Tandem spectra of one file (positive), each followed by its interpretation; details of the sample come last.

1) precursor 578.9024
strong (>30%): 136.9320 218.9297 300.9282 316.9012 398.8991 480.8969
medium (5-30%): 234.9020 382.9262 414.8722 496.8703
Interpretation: Likely inorganic or metal-containing ion. A better scan would help confirm this. Estimated probability 0.78. Retention 24 s.

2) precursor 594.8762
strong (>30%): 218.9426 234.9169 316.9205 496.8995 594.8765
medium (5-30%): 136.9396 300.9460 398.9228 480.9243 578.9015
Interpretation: Likely inorganic or metal-containing ion. Estimated probability 0.80. Retention 24 s.

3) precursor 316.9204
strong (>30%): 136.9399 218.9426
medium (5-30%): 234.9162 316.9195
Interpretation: Reads as salt cluster ion (C4H9O8PNaK2+). Estimated probability 0.97. Retention 27 s.

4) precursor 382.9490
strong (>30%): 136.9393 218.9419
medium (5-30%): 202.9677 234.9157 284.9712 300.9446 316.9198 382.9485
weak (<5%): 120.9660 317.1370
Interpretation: Likely inorganic or metal-containing ion. Estimated probability 0.80. Retention 27 s.

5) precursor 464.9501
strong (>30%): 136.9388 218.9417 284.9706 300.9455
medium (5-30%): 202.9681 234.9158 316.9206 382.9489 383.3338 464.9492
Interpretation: Likely inorganic or metal-containing ion. Estimated probability 0.80. Retention 27 s.

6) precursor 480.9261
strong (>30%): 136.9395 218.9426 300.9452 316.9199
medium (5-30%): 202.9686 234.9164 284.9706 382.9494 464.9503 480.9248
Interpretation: Likely inorganic or metal-containing ion. Estimated probability 0.80. Retention 27 s.

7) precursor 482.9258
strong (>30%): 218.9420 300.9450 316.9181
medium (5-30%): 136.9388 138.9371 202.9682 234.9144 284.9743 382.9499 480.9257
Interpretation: Likely inorganic or metal-containing ion. Estimated probability 0.80. Retention 27 s.

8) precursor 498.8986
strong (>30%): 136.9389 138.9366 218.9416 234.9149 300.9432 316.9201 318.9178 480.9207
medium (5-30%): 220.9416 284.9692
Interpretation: Likely inorganic or metal-containing ion. Estimated probability 0.80. Retention 28 s.

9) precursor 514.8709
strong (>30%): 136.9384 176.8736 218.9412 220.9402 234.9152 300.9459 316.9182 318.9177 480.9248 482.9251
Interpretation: Likely inorganic or metal-containing ion. Estimated probability 0.80. Retention 28 s.

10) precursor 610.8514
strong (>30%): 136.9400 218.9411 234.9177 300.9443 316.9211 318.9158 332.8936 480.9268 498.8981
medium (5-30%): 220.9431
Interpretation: Likely inorganic or metal-containing ion. A better scan would help confirm this. Estimated probability 0.77. Retention 28 s.

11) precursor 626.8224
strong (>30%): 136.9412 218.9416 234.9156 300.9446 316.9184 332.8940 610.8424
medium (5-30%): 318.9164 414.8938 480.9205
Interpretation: Likely inorganic or metal-containing ion. Estimated probability 0.80. Retention 28 s.

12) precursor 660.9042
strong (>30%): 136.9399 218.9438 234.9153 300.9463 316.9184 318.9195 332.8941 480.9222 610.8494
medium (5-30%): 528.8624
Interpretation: Likely inorganic or metal-containing ion. Estimated probability 0.80. Retention 28 s.

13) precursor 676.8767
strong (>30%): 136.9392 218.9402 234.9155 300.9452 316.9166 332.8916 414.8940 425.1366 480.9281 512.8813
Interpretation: Likely inorganic or metal-containing ion. A better scan would help confirm this. Estimated probability 0.70. Retention 28 s.

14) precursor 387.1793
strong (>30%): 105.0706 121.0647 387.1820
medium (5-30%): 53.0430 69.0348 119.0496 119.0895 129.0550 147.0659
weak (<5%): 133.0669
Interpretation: Tentatively Cc1ccc(C2OC3COC(c4ccc(C)cc4)OC3C(C(O)CO)O2)cc1 (C22H26O6, [M+H]+). Estimated probability 0.60. Retention 34 s.
Assigned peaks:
- 105.0706 C8H9+
- 119.0496 C8H7O+
- 121.0647 C8H9O+
- 129.0550 C6H9O3+
- 147.0659 C6H11O4+
- 387.1820 C22H27O6+ precursor
Chance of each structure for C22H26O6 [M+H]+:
- Cc1ccc(C2OC3COC(c4ccc(C)cc4)OC3C(C(O)CO)O2)cc1: 0.60
- Cc1ccc(COC2OC3COC(c4ccc(C)cc4)OC3C(O)C2O)cc1: 0.05
- other: 0.35

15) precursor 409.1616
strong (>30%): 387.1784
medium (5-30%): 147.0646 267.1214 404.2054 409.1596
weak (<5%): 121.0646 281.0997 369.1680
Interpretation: Composition C22H26NaO6+; not identified further. This ion alone may not settle the call. Much of the strong signal is not assigned to this ion. Retention 34 s.

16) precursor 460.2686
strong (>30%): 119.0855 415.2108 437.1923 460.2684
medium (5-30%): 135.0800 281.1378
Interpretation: Precursor loses C2H7N to 415.2108. By mass alone: 119.0855 C9H11+. Formula: undetermined. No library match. Retention 35 s.

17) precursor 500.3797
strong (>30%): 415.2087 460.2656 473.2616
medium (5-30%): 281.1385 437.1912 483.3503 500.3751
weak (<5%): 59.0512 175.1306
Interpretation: Tentative composition C24H54NO9+. Much of the strong signal is not assigned to this ion. Retention 36 s.

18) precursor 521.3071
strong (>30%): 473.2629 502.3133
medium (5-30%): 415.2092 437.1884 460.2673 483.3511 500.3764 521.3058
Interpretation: Tentative composition C24H50KO9+. A better scan would help confirm this. Much of the strong signal is not assigned to this ion. Retention 36 s.

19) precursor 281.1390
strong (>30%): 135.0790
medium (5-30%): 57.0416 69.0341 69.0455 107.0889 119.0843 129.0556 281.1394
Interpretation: Likely formula C15H20O5 ([M+H]+, ion C15H21O5+). Estimated probability 0.71. Retention 37 s.
Assigned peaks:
- 69.0341 C4H5O+
- 119.0843 C9H11+
- 135.0790 C9H11O+
- 281.1394 C15H21O5+ precursor
Chance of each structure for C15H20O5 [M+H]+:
- C=CC1=CC=C(C2OCC3OC(O)CC(O)C3O2)CC1: 0.07
- C=C(C)C(=O)OC1CC2CC(CC3CCC(=O)O3)C1O2: 0.04
- other: 0.89

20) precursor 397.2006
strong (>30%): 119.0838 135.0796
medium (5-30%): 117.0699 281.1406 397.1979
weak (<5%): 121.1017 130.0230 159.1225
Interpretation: Composition C24H29O5+; not identified further. A better scan would help confirm this. Much of the strong signal is not assigned to this ion. Retention 37 s.

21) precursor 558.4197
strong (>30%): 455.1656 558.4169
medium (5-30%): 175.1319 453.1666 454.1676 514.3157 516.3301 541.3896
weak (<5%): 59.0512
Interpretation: Tentative composition C27H60NO10+. A better scan would help confirm this. Much of the strong signal is not assigned to this ion. Retention 38 s.

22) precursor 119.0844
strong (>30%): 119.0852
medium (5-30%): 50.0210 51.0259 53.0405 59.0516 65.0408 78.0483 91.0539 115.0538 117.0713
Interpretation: Tentative composition C9H11+. A better scan would help confirm this. Retention 42 s.

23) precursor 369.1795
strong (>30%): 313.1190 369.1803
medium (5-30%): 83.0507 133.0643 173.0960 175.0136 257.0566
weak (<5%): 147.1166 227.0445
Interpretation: Tentative composition C21H25N2O4+. Estimated probability 0.73. Retention 52 s.
Assigned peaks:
- 133.0643 C9H9O+
- 173.0960 C12H13O+
- 257.0566 C13H9N2O4+
- 313.1190 C17H17N2O4+ (loss of C4H8)
- 369.1803 C21H25N2O4+ precursor

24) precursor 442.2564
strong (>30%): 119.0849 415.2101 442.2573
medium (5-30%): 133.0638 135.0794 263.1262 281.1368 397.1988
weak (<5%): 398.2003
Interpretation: Precursor loses C2H7N to 397.1988. By mass alone: 119.0849 C9H11+. Formula: undetermined. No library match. Retention 55 s.

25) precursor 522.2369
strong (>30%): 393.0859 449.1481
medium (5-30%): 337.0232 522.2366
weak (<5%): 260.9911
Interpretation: Formula: undetermined. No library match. Retention 56 s.

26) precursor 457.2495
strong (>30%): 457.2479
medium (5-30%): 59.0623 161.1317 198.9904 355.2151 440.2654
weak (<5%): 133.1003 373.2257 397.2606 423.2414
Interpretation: By mass alone: 161.1317 C12H17+. Formula: undetermined. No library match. Retention 59 s.

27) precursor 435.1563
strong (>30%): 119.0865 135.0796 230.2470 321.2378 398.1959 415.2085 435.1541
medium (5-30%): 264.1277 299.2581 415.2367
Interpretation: Tentative composition C22H28O7P+. Possibly formed in the source. Much of the strong signal is not assigned to this ion. Retention 66 s.

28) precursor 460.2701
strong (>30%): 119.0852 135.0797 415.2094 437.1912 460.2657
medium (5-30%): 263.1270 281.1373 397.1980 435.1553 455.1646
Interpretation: Tentative composition C26H38NO6+. Possibly formed in the source. Estimated probability 0.84. Retention 66 s.
Assigned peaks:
- 119.0852 C9H11+
- 135.0797 C9H11O+
- 263.1270 C15H19O4+
- 281.1373 C15H21O5+
- 397.1980 C24H29O5+ (loss of C2H9NO)
- 415.2094 C24H31O6+ (loss of C2H7N)
- 460.2657 C26H38NO6+ precursor

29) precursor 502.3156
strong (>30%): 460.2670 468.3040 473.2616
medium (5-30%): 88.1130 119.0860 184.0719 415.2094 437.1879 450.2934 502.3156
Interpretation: Precursor loses C3H6 to 460.2670. By mass alone: 119.0860 C9H11+, 88.1130 C5H14N+. Formula: undetermined. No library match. Retention 67 s.

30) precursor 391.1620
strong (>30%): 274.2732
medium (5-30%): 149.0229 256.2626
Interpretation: Tentative composition C21H24N2NaO4+. A better scan would help confirm this. Much of the strong signal is not assigned to this ion. Retention 69 s.

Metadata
Organism: Homo sapiens
Material: plasma
Project: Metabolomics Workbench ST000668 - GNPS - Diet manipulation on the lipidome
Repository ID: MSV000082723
